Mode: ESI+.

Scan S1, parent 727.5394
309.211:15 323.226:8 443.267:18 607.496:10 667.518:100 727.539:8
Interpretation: Mass differences fit C2H4O2 to 667.518. Formula candidates: C40H76N2O7P+ (91% of fragment height). Elutes at 3.2 min.

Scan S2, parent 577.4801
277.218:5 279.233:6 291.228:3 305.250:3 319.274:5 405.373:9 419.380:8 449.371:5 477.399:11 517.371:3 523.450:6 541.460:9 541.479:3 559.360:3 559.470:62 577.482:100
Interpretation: Likely formula C36H64O5 ([M+H]+, ion C36H65O5+). This scan alone may not settle the call. Elutes at 3.1 min.
Peak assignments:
  277.218 C18H29O2+
  279.233 C18H31O2+
  405.373 C27H49O2+
  523.450 C36H59O2+ (3 H2O lost)
  541.460 C36H61O3+ (2 H2O lost)
  559.470 C36H63O4+ (H2O lost)
  577.482 precursor

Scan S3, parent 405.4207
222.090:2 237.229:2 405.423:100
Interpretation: Tentative composition C27H53N2+. This scan alone may not settle the call. Elutes at 3.5 min.

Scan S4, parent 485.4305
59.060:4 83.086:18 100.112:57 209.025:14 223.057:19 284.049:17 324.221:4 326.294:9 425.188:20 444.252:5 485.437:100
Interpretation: By mass alone: 100.112 C6H14N+, 83.086 C6H11+, 59.060 C2H7N2+. Elutes at 3.3 min.

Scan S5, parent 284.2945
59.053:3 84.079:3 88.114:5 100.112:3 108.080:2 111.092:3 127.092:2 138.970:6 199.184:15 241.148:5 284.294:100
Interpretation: Likely formula C18H37NO ([M+H]+, ion C18H38NO+). Elutes at 3.4 min.

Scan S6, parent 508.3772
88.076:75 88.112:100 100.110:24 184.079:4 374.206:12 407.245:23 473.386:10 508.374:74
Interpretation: By mass alone: 88.112 C5H14N+, 88.076 C4H10NO+. Formula candidates: C33H50NO3+ (60% of fragment height). Elutes at 3.3 min.

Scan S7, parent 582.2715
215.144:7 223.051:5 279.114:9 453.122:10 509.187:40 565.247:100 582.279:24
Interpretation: Tentative composition C29H46NO7P2+. Elutes at 3.4 min.
Peak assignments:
  215.144 C15H19O+
  223.051 C4H17O6P2+
  279.114 C15H20O3P+
  453.122 C21H27O7P2+
  509.187 C25H35O7P2+ (C4H11N lost)
  565.247 C29H43O7P2+ (NH3 lost)
  582.279 precursor

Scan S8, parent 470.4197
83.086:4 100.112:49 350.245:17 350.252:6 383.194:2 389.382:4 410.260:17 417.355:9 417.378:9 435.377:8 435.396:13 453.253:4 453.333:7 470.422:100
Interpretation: The ion is C28H56NO4+. This scan alone may not settle the call. Elutes at 3.3 min.

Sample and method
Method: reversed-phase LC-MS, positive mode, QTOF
Run type: pooled QC
Title: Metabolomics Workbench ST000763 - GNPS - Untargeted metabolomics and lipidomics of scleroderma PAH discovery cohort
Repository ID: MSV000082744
